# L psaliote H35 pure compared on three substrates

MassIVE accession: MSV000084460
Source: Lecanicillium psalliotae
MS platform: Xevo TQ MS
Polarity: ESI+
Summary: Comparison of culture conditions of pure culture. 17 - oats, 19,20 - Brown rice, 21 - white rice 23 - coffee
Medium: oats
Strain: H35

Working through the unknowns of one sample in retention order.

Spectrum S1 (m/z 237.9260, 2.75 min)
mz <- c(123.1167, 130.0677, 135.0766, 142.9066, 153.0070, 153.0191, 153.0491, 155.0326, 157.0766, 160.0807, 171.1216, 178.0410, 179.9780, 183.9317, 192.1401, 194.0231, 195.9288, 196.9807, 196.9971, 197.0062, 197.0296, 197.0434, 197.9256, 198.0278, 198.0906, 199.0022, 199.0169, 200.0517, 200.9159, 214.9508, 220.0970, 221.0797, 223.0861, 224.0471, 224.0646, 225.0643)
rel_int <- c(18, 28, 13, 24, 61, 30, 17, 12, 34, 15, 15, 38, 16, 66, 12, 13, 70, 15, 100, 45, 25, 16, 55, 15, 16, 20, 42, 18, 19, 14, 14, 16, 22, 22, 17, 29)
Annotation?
Unassigned.

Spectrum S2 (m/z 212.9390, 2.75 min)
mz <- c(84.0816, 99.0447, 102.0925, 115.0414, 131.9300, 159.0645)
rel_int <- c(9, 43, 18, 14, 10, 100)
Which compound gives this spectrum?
No confident match or formula.

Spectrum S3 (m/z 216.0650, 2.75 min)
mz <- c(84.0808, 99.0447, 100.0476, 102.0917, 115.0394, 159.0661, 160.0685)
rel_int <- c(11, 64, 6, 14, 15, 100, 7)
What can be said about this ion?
By mass alone: 115.0394 C5H7O3+, 102.0917 C5H12NO+, 99.0447 C5H7O2+.

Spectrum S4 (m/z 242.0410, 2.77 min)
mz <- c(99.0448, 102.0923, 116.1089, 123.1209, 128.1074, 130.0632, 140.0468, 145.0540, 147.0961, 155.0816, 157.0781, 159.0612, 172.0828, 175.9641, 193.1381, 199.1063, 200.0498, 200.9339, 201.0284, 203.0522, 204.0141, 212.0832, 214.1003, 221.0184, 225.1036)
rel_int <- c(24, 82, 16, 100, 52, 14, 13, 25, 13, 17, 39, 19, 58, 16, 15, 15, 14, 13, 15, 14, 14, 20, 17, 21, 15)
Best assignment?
No confident match or formula.

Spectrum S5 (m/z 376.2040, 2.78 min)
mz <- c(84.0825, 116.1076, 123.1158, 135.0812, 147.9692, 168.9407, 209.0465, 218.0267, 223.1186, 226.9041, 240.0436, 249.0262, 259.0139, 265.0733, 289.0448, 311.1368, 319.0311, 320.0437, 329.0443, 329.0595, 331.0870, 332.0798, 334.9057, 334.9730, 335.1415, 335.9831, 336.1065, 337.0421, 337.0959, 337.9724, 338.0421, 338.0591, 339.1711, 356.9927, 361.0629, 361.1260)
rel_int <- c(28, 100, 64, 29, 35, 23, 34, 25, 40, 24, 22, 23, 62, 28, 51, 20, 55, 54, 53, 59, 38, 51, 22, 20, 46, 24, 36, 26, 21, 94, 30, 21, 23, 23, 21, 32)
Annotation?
By mass alone: 135.0812 C9H11O+, 116.1076 C6H14NO+.

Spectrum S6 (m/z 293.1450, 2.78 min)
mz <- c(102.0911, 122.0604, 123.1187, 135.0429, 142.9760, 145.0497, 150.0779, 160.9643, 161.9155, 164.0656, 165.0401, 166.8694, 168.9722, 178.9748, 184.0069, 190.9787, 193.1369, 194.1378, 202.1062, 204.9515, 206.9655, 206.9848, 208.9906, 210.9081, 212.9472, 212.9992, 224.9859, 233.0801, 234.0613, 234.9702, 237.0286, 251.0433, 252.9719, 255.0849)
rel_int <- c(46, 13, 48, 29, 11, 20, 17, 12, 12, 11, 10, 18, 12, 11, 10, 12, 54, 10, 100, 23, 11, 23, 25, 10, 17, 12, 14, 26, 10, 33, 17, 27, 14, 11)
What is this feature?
By mass alone: 150.0779 C6H8N5+, 122.0604 C7H8NO+.

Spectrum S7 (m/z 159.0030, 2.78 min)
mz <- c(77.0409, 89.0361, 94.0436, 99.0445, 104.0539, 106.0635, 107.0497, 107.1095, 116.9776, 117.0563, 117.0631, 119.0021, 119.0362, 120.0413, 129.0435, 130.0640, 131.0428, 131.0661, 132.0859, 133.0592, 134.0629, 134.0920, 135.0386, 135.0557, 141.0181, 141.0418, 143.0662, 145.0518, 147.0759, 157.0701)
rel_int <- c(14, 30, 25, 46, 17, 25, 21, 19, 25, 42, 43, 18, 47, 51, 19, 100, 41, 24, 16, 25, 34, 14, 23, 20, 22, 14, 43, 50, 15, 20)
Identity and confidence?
Unassigned.

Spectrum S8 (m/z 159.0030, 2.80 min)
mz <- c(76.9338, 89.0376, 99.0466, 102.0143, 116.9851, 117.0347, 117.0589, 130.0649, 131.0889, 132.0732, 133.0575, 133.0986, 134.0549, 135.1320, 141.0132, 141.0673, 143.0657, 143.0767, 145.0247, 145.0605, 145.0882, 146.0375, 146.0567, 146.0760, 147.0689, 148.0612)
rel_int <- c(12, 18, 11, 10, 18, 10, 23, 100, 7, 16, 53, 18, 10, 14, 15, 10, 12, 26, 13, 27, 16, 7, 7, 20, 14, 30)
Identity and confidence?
Unassigned.
